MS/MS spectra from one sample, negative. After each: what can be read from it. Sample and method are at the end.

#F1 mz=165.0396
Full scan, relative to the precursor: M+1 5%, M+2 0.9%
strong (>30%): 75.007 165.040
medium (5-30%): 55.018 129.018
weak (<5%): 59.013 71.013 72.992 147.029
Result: Fragment formulas: 129.018 C5H5O4-, 75.007 C2H3O3-, 55.018 C3H3O-. Likely Xylonic acid, O=C(O)C(O)C(O)C(O)CO (C5H10O6, [M-H]-). Class: Organooxygen compounds. (p = 0.77). RT = 8.1 min Collision energy 30.
Candidates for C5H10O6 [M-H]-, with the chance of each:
Xylonic acid, O=C(O)C(O)C(O)C(O)CO: 0.77
other: 0.23

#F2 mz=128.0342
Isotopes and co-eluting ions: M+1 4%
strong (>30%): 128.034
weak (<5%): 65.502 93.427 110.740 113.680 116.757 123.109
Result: Composition C5H6NO3-; not identified further. A better scan would help confirm this. RT = 8.2 min Collision energy 30.

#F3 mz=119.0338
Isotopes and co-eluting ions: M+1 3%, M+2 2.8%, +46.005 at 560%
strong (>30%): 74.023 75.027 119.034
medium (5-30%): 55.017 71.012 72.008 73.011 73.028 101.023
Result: Best ion formula, uncertain: C4H7O4-. RT = 8.2 min Collision energy 30.

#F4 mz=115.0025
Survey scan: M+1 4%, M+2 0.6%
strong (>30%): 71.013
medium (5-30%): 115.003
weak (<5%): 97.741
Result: C4H3O4-; most likely C4H4O4 as [M-H]-. No structure assigned. A better scan would help confirm this. (p = 0.84). RT = 8.3 min Collision energy 30.

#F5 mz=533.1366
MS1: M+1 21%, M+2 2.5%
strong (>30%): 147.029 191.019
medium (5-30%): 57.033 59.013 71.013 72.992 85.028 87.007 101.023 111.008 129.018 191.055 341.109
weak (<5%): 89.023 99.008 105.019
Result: Peaks explained: 191.019 C6H7O7-, 147.029 C5H7O5-. C18H29O18-; most likely C18H30O18 as [M-H]-. No structure assigned. (p = 0.86). RT = 8.3 min Collision energy 30.

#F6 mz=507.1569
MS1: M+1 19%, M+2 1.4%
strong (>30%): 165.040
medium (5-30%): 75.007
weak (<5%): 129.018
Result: Candidate ion formulas, none certain: C18H27N4O13- (100% of fragment height). Fragments with one fitting formula: 75.007 C2H3O3-. RT = 8.3 min Collision energy 30.

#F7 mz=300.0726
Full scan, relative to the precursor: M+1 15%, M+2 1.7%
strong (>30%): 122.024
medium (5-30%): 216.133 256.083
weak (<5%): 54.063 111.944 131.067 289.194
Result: Best ion formula, uncertain: C12H14NO8-. (p = 0.72). RT = 8.2 min Collision energy 30.
Candidates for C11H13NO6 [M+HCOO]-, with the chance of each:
ribosylnicotinic acid, O=C([O-])c1ccc[n+](C2OC(CO)C(O)C2O)c1: 0.30
other: 0.70

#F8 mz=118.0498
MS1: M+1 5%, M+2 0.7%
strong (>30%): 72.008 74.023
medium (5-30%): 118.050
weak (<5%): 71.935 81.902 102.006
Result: C4H8NO3-; most likely C4H9NO3 as [M-H]-. No structure assigned. A better scan would help confirm this. (p = 0.85). RT = 8.2 min Collision energy 30.
Candidates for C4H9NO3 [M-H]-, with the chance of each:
threonine, CC(O)C(N)C(=O)O: 0.31
2,3-dihydroxybutanamide, CC(O)C(O)C(N)=O: 0.15
O-methylserine, COCC(N)C(=O)O: 0.09
other: 0.45

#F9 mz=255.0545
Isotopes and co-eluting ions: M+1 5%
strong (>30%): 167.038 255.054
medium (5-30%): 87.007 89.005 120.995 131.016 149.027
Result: C8H15O7S-; most likely C8H16O7S as [M-H]-. No structure assigned. (p = 0.75). RT = 8.3 min Collision energy 30.
Candidates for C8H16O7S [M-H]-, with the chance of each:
O=C(O)C(O)CSCC(O)C(O)C(O)CO (in silico): 0.20
other: 0.80

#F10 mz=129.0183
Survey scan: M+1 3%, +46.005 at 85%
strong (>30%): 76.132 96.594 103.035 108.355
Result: Best ion formula, uncertain: C5H5O4-. This ion alone may not settle the call. Some main peaks are unassigned, so the spectrum may be mixed. RT = 8.2 min Collision energy 30.

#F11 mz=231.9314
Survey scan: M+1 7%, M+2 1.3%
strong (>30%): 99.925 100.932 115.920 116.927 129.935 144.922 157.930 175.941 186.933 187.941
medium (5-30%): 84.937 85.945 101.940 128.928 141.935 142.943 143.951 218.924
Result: Likely inorganic or metal-containing ion. (p = 0.80). RT = 8.3 min Collision energy 30.

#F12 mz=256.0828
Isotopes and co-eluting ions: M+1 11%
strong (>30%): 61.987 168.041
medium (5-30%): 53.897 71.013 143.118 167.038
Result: Best ion formula, uncertain: C11H14NO6-. A better scan would help confirm this. (p = 0.88). RT = 8.2 min Collision energy 30.

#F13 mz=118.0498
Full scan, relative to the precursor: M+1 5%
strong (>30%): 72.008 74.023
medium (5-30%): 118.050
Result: Fragments: 74.023 C2H4NO2-, 72.008 C2H2NO2-. threonine, CC(O)C(N)C(=O)O; C4H9NO3, [M-H]-. No standard was run. Class: Carboxylic acids and derivatives. (p = 0.93). RT = 8.1 min Collision energy 30.
Candidates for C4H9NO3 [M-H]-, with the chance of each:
threonine, CC(O)C(N)C(=O)O: 0.93
other: 0.07

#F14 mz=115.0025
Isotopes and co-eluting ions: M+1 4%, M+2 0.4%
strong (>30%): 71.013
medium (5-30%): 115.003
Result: C4H3O4-; most likely C4H4O4 as [M-H]-. No structure assigned. A better scan would help confirm this. (p = 0.85). RT = 8.2 min Collision energy 30.
Candidates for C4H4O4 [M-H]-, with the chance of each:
Fumaric acid, O=C(O)C=CC(=O)O: 0.33
3-hydroxy-4-oxobut-2-enoic acid, O=CC(O)=CC(=O)O: 0.03
other: 0.64

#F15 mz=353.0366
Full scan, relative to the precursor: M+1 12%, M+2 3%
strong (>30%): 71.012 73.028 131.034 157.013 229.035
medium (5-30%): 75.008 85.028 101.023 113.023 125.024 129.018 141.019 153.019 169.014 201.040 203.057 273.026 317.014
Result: Peaks explained: 157.013 C6H5O5-, 131.034 C5H7O4-, 71.012 C3H3O2-. C11H13O13-; most likely C11H14O13 as [M-H]-. No structure assigned. (p = 0.86). RT = 8.3 min Collision energy 30.

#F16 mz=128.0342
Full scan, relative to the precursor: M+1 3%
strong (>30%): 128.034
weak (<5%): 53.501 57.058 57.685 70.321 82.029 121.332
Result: Composition C5H6NO3-; not identified further. A better scan would help confirm this. RT = 8.4 min Collision energy 30.

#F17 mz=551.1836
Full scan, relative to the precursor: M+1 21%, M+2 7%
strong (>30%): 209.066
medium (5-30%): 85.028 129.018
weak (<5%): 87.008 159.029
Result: Candidate ion formulas, none certain: C20H31N4O14- (100% of fragment height). RT = 8.3 min Collision energy 30.

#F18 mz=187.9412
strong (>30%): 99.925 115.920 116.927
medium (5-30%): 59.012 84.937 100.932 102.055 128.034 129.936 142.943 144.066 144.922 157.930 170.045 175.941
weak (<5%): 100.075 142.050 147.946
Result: Likely inorganic or metal-containing ion. (p = 0.80). RT = 8.4 min Collision energy 30.

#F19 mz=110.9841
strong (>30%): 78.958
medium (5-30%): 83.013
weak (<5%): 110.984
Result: Best ion formula, uncertain: CH4O4P-. (p = 0.72). RT = 8.1 min Collision energy 30.
Candidates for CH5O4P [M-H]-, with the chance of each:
Methyl dihydrogen phosphate, COP(=O)(O)O: 0.20
(Hydroxymethyl)phosphonic acid, O=P(O)(O)CO: 0.05
other: 0.75

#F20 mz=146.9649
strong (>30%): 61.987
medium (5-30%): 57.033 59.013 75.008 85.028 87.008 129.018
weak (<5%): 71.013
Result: Unassigned. The spectrum may be mixed. RT = 8.2 min Collision energy 30.

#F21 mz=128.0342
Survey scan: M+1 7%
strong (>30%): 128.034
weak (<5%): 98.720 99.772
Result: Composition C5H6NO3-; not identified further. A better scan would help confirm this. RT = 8.1 min Collision energy 30.

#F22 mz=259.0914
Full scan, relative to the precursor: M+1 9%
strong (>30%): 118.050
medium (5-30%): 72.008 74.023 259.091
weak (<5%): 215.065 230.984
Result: Candidate ion formulas, none certain: C10H15N2O6- (80% of fragment height). Fragments with one fitting formula: 118.050 C4H8NO3-, 74.023 C2H4NO2-, 72.008 C2H2NO2-. RT = 8.1 min Collision energy 30.

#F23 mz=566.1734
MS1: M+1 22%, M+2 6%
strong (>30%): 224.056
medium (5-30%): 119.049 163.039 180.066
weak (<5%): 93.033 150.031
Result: Candidate ion formulas, none certain: C22H32NO16- (96% of fragment height). If right, neutral C22H33NO16, [M-H]-. Assuming C22H32NO16-: fragments: 224.056 C10H10NO5-, 180.066 C9H10NO3-, 163.039 C9H7O3-, 119.049 C8H7O-. RT = 8.4 min Collision energy 30.

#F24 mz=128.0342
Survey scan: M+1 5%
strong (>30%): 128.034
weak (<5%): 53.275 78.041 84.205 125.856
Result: Composition C5H6NO3-; not identified further. A better scan would help confirm this. RT = 8.2 min Collision energy 30.

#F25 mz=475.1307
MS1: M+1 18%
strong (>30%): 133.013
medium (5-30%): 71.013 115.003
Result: Peaks explained: 133.013 C4H5O5-, 115.003 C4H3O4-, 71.013 C3H3O2-. Best ion formula, uncertain: C16H27O16-. (p = 0.51). RT = 8.3 min Collision energy 30.

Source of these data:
Source: Arabidopsis thaliana
MS platform: Thermo Q Exactive HF hybrid Orbitrap
This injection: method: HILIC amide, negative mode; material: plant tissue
Study: Arabidopsis Nit1 knockout metabolomics
